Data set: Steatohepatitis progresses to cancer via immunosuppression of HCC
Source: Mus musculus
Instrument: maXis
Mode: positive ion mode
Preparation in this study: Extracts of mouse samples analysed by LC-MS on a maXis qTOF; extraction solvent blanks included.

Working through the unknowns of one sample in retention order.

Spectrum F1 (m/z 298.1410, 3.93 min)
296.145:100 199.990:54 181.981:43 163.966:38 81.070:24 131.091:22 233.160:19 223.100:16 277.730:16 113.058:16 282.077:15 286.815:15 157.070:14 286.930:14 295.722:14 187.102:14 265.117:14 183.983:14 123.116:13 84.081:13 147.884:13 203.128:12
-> Fragments with one fitting formula: 84.081 C5H10N+.

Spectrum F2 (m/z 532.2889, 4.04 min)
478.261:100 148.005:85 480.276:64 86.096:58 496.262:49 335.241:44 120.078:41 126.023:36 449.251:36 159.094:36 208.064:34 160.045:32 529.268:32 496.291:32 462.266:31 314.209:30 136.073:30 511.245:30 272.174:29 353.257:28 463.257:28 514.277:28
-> Likely formula C26H45NO8S ([M+H]+, ion C26H46NO8S+). Likely class: Steroids and steroid derivatives. A better scan would help confirm this. (p = 0.80).
Structure candidates for C26H45NO8S [M+H]+, most likely first: CC(CCC(=O)NCCS(=O)(=O)O)C1CCC2C3C(O)CC4C(O)C(O)CCC4(C)C3CC(O)C12C 0.13; CC(CCC(=O)NCCS(=O)(=O)O)C1CCC2(O)C3C(O)CC4CC(O)CC(O)C4(C)C3CCC12C 0.07; CCC12CCC(O)CC1C(O)C(O)C1C3CCC(C(C)CCC(=O)NCCS(=O)(=O)O)C3C(O)CC12 0.04; none of these 0.76
Peaks: m/z 514.277 C26H44NO7S+ (loss of H2O); m/z 478.261 C26H40NO5S+ (loss of 3 H2O); m/z 449.251 C25H37O7+ (loss of CH9NOS); m/z 208.064 C7H14NO4S+; m/z 148.005 C4H6NO3S+; m/z 126.023 C2H8NO3S+; m/z 86.096 C5H12N+

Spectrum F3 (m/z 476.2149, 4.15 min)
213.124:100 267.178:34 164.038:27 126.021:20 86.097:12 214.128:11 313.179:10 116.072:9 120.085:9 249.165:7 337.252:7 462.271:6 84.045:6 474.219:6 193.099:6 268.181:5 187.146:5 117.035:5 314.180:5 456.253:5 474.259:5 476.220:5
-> Fragments with one fitting formula: 116.072 C5H10NO2+, 86.097 C5H12N+, 84.045 C4H6NO+.

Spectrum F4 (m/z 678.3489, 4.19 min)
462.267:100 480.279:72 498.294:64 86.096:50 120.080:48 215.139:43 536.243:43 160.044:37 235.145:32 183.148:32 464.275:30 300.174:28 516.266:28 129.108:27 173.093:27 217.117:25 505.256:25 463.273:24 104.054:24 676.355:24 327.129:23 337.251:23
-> Tentatively CC(CCC(=O)NCCS(=O)(=O)O)C1CCC2C3C(O)CC4CC(OC5OC(CO)C(O)C(O)C5O)CCC4(C)C3CC(O)C12C or a related isomer (C32H55NO12S, [M+H]+). A better scan would help confirm this. (p = 0.51).
Structure candidates for C32H55NO12S [M+H]+, most likely first: CC(CCC(=O)NCCS(=O)(=O)O)C1CCC2C3C(O)CC4CC(OC5OC(CO)C(O)C(O)C5O)CCC4(C)C3CC(O)C12C 0.10; none of these 0.90
Peaks: m/z 516.266 C25H42NO8S+; m/z 498.294 C22H44NO11+; m/z 462.267 C22H40NO9+; m/z 337.251 C24H33O+; m/z 300.174 C22H22N+; m/z 160.044 C6H10NO2S+; m/z 120.080 C8H10N+; m/z 104.054 C4H10NS+; m/z 86.096 C5H12N+

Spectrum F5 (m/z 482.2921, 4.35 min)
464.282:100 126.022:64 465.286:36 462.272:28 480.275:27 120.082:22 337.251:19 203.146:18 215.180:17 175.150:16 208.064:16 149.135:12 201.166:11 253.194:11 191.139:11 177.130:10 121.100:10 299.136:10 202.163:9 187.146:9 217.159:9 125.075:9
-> Best ion formula, uncertain: C26H44NO5S+. This ion alone may not settle the call. (p = 0.69).
Peaks: m/z 464.282 C26H42NO4S+ (loss of H2O); m/z 337.251 C24H33O+; m/z 253.194 C19H25+; m/z 217.159 C15H21O+; m/z 215.180 C16H23+; m/z 208.064 C7H14NO4S+; m/z 203.146 C11H23OS+; m/z 202.163 C11H24NS+; m/z 201.166 C12H25S+; m/z 187.146 C14H19+; m/z 177.130 C9H21OS+; m/z 175.150 C10H23S+; m/z 126.022 C2H8NO3S+; m/z 121.100 C9H13+; m/z 120.082 C8H10N+

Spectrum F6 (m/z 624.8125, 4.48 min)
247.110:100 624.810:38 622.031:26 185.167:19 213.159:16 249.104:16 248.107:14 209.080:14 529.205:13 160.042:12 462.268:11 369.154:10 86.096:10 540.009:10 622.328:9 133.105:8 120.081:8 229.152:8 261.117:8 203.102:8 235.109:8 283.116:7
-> Fragments with one fitting formula: 120.081 C8H10N+, 86.096 C5H12N+.

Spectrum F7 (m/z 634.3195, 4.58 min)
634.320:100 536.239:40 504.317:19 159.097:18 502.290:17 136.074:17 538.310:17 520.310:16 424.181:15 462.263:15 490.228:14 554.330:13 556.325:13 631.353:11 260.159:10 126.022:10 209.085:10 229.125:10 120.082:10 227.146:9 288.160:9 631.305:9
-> Best ion formula, uncertain: C32H45N5NaO7+. This ion alone may not settle the call. (p = 0.63).
Peaks: m/z 556.325 C31H43N5NaO3+ (loss of CH2O4); m/z 288.160 C17H22NO3+; m/z 229.125 C7H18N4NaO3+; m/z 227.146 C8H20N4NaO2+; m/z 120.082 C8H10N+

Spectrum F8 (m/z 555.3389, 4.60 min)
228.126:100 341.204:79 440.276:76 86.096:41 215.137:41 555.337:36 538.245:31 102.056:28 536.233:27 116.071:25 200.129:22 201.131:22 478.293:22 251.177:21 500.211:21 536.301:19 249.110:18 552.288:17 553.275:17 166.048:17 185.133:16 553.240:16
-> Likely formula C27H46N4O8 ([M+H]+, ion C27H47N4O8+). Likely class: Carboxylic acids and derivatives. A better scan would help confirm this. (p = 0.88).
Peaks: m/z 555.337 C27H47N4O8+ precursor; m/z 478.293 C25H40N3O6+ (loss of C2H7NO2); m/z 440.276 C22H38N3O6+; m/z 215.137 C10H19N2O3+; m/z 200.129 C10H18NO3+; m/z 185.133 C14H17+; m/z 116.071 C5H10NO2+; m/z 102.056 C4H8NO2+; m/z 86.096 C5H12N+
